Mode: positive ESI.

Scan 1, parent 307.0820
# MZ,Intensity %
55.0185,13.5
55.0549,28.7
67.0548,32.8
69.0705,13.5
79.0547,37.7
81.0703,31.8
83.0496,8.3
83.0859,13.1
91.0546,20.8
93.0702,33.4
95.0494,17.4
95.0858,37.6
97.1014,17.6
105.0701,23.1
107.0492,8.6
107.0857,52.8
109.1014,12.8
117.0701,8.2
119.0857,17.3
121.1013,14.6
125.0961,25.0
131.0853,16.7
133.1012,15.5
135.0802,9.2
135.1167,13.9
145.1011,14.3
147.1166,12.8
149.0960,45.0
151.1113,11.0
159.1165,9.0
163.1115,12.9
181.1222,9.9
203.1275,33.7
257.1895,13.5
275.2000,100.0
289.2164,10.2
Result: By mass alone: 121.1013 C9H13+, 119.0857 C9H11+, 117.0701 C9H9+, 109.1014 C8H13+, 107.0857 C8H11+, 105.0701 C8H9+, 97.1014 C7H13+, 95.0858 C7H11+, 93.0702 C7H9+, 91.0546 C7H7+, 83.0859 C6H11+, 81.0703 C6H9+, 79.0547 C6H7+, 69.0705 C5H9+, 67.0548 C5H7+, 55.0549 C4H7+, 55.0185 C3H3O+. No confident formula. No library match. Eluted at 382 s.

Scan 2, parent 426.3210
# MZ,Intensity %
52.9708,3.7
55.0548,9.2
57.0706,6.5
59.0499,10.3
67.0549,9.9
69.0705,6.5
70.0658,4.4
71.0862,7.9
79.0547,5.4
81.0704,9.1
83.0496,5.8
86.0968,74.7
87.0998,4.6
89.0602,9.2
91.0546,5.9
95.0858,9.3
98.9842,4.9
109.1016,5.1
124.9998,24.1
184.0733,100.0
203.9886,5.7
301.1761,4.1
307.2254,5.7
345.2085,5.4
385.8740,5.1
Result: By mass alone: 109.1016 C8H13+, 95.0858 C7H11+, 91.0546 C7H7+, 89.0602 C4H9O2+, 86.0968 C5H12N+, 81.0704 C6H9+, 79.0547 C6H7+, 71.0862 C5H11+, 69.0705 C5H9+, 67.0549 C5H7+, 59.0499 C3H7O+, 57.0706 C4H9+, 55.0548 C4H7+. No confident formula. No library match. Eluted at 383 s.

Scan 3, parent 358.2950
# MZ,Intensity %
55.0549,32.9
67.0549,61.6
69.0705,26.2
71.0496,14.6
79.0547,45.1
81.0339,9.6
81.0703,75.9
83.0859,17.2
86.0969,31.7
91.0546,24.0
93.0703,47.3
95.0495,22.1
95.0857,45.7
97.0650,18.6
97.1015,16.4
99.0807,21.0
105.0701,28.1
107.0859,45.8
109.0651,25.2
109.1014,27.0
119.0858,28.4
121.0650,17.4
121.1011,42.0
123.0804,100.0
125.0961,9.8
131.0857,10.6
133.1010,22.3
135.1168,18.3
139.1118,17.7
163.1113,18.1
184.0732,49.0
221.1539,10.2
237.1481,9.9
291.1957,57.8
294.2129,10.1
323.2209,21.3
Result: Candidate ion formulas, none certain: C20H40NO4+, score 0.66. If C20H40NO4+: peaks explained: 163.1113 C11H15O+, 139.1118 C9H15O+, 135.1168 C10H15+, 133.1010 C10H13+, 131.0857 C10H11+, 125.0961 C8H13O+, 123.0804 C8H11O+, 121.1011 C9H13+, 121.0650 C8H9O+, 119.0858 C9H11+, 109.1014 C8H13+, 109.0651 C7H9O+, 107.0859 C8H11+, 105.0701 C8H9+, 99.0807 C6H11O+, 97.1015 C7H13+, 97.0650 C6H9O+, 95.0857 C7H11+, 95.0495 C6H7O+, 93.0703 C7H9+, 91.0546 C7H7+, 86.0969 C5H12N+, 83.0859 C6H11+, 81.0703 C6H9+, 81.0339 C5H5O+, 79.0547 C6H7+, 71.0496 C4H7O+, 69.0705 C5H9+, 67.0549 C5H7+, 55.0549 C4H7+. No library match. Eluted at 383 s.

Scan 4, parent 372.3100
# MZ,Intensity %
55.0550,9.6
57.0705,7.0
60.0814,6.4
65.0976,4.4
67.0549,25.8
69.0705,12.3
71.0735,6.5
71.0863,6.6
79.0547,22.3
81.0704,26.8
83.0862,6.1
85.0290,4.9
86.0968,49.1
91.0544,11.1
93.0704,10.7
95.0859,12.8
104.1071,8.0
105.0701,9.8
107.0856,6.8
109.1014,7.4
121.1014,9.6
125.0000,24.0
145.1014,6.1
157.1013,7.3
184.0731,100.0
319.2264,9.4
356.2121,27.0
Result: By mass alone: 145.1014 C11H13+, 121.1014 C9H13+, 109.1014 C8H13+, 107.0856 C8H11+, 105.0701 C8H9+, 104.1071 C5H14NO+, 95.0859 C7H11+, 93.0704 C7H9+, 91.0544 C7H7+, 86.0968 C5H12N+, 83.0862 C6H11+, 81.0704 C6H9+, 79.0547 C6H7+, 71.0863 C5H11+, 69.0705 C5H9+, 67.0549 C5H7+, 60.0814 C3H10N+, 57.0705 C4H9+, 55.0550 C4H7+. No confident formula. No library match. Eluted at 383 s.

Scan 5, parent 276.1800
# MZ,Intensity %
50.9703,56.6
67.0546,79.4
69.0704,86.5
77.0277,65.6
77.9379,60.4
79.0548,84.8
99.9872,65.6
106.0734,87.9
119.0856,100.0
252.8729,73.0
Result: Tentative composition C13H26NO5+. This scan alone may not settle the call. Eluted at 383 s.

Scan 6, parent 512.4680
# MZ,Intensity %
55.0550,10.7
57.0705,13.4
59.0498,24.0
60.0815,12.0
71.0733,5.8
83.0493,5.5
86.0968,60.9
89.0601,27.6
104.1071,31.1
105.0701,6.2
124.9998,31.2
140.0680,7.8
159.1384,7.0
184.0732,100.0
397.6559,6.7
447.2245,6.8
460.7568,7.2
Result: By mass alone: 105.0701 C8H9+, 104.1071 C5H14NO+, 89.0601 C4H9O2+, 86.0968 C5H12N+, 60.0815 C3H10N+, 59.0498 C3H7O+, 57.0705 C4H9+, 55.0550 C4H7+. No confident formula. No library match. Eluted at 383 s.

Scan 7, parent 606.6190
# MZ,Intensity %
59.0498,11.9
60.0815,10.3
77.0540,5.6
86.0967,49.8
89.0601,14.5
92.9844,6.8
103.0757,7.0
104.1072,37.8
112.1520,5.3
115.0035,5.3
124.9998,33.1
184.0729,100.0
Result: By mass alone: 115.0035 C4H3O4+, 104.1072 C5H14NO+, 89.0601 C4H9O2+, 86.0967 C5H12N+, 60.0815 C3H10N+, 59.0498 C3H7O+. No confident formula. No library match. Eluted at 383 s.

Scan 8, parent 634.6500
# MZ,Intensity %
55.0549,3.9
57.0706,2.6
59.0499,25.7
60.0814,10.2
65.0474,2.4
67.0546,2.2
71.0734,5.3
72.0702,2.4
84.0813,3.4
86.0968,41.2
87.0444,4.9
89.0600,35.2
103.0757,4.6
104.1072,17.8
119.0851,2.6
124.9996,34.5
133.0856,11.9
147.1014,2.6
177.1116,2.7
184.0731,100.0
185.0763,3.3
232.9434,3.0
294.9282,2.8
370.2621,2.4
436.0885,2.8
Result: By mass alone: 104.1072 C5H14NO+, 89.0600 C4H9O2+, 86.0968 C5H12N+, 60.0814 C3H10N+, 59.0499 C3H7O+. No confident formula. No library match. Eluted at 383 s.

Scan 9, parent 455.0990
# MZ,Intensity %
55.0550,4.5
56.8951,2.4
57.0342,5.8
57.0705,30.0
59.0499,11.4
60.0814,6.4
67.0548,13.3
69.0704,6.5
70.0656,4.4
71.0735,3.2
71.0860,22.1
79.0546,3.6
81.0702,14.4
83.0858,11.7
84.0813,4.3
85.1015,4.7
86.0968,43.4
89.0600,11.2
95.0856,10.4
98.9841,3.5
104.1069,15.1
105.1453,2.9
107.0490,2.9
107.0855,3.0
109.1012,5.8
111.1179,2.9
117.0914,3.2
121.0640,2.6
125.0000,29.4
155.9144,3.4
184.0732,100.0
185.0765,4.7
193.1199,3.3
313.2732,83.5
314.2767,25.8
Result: By mass alone: 109.1012 C8H13+, 104.1069 C5H14NO+, 95.0856 C7H11+, 89.0600 C4H9O2+, 86.0968 C5H12N+, 83.0858 C6H11+, 81.0702 C6H9+, 71.0860 C5H11+, 69.0704 C5H9+, 67.0548 C5H7+, 60.0814 C3H10N+, 59.0499 C3H7O+, 57.0705 C4H9+, 57.0342 C3H5O+. No confident formula. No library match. Eluted at 383 s.

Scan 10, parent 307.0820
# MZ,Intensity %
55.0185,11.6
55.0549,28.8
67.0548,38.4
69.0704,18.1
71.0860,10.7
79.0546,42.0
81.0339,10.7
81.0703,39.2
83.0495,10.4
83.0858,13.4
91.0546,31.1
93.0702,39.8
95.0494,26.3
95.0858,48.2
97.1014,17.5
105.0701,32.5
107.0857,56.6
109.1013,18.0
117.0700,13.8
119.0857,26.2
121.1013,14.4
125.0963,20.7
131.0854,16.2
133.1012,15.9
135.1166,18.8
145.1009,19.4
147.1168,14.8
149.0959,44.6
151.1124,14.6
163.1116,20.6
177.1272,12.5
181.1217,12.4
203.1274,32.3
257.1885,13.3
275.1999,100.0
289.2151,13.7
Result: By mass alone: 121.1013 C9H13+, 119.0857 C9H11+, 117.0700 C9H9+, 109.1013 C8H13+, 107.0857 C8H11+, 105.0701 C8H9+, 97.1014 C7H13+, 95.0858 C7H11+, 93.0702 C7H9+, 91.0546 C7H7+, 83.0858 C6H11+, 81.0703 C6H9+, 79.0546 C6H7+, 71.0860 C5H11+, 69.0704 C5H9+, 67.0548 C5H7+, 55.0549 C4H7+, 55.0185 C3H3O+. No confident formula. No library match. Eluted at 384 s.

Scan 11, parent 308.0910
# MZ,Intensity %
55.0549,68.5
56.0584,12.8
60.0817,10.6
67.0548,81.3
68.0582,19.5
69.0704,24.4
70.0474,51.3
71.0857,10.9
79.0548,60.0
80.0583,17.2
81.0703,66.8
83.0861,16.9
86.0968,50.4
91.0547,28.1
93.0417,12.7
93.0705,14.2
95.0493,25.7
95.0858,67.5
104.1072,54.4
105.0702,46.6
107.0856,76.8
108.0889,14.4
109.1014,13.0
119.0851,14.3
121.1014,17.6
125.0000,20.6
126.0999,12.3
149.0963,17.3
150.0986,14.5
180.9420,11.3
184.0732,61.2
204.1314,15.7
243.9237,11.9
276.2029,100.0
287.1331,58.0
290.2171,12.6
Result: By mass alone: 121.1014 C9H13+, 109.1014 C8H13+, 107.0856 C8H11+, 105.0702 C8H9+, 104.1072 C5H14NO+, 95.0858 C7H11+, 93.0705 C7H9+, 91.0547 C7H7+, 86.0968 C5H12N+, 83.0861 C6H11+, 81.0703 C6H9+, 79.0548 C6H7+, 71.0857 C5H11+, 69.0704 C5H9+, 67.0548 C5H7+, 60.0817 C3H10N+, 55.0549 C4H7+. No confident formula. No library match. Eluted at 384 s.

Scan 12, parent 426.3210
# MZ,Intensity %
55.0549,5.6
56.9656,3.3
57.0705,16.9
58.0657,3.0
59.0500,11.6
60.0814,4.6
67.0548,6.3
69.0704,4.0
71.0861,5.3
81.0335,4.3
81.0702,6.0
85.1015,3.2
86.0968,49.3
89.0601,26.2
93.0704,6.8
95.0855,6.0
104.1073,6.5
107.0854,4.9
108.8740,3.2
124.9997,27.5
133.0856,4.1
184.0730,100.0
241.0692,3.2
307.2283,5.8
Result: By mass alone: 104.1073 C5H14NO+, 93.0704 C7H9+, 89.0601 C4H9O2+, 86.0968 C5H12N+, 81.0702 C6H9+, 71.0861 C5H11+, 67.0548 C5H7+, 59.0500 C3H7O+, 57.0705 C4H9+, 55.0549 C4H7+. No confident formula. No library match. Eluted at 384 s.

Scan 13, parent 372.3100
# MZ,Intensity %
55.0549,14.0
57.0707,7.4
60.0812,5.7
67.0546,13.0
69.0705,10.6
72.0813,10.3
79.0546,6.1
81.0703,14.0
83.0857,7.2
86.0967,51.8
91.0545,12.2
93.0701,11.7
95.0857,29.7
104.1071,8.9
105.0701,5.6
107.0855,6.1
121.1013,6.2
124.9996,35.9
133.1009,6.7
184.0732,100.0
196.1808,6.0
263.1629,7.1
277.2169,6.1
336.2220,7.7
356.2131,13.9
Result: By mass alone: 121.1013 C9H13+, 105.0701 C8H9+, 104.1071 C5H14NO+, 95.0857 C7H11+, 93.0701 C7H9+, 91.0545 C7H7+, 86.0967 C5H12N+, 83.0857 C6H11+, 81.0703 C6H9+, 79.0546 C6H7+, 72.0813 C4H10N+, 69.0705 C5H9+, 67.0546 C5H7+, 60.0812 C3H10N+, 57.0707 C4H9+, 55.0549 C4H7+. No confident formula. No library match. Eluted at 384 s.

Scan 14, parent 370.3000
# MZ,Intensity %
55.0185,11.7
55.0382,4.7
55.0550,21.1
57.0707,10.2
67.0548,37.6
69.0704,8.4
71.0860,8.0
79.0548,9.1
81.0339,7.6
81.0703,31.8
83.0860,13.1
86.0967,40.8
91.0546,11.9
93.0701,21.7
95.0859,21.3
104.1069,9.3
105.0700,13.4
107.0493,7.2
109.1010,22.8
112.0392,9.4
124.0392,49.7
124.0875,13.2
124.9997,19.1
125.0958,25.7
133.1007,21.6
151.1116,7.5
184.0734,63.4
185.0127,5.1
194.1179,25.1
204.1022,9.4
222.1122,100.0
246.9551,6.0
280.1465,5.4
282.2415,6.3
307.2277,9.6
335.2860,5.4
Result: By mass alone: 105.0700 C8H9+, 104.1069 C5H14NO+, 95.0859 C7H11+, 93.0701 C7H9+, 91.0546 C7H7+, 86.0967 C5H12N+, 83.0860 C6H11+, 81.0703 C6H9+, 79.0548 C6H7+, 71.0860 C5H11+, 69.0704 C5H9+, 67.0548 C5H7+, 57.0707 C4H9+, 55.0550 C4H7+, 55.0185 C3H3O+. No confident formula. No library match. Eluted at 384 s.

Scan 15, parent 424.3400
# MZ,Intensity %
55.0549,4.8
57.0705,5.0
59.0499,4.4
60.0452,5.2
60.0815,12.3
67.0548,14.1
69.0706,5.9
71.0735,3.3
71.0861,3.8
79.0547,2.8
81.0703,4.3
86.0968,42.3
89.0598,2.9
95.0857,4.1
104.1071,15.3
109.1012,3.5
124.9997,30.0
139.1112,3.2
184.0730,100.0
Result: By mass alone: 104.1071 C5H14NO+, 86.0968 C5H12N+, 69.0706 C5H9+, 67.0548 C5H7+, 60.0815 C3H10N+, 60.0452 C2H6NO+. No confident formula. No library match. Eluted at 384 s.

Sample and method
Organism or sample type: Papio
Instrument: Q Exactive
Preparation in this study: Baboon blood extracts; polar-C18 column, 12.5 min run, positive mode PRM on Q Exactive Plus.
Material: blood
Method: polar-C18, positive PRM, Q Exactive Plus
Title: Massive UTEP BB Pos PRM 04192019
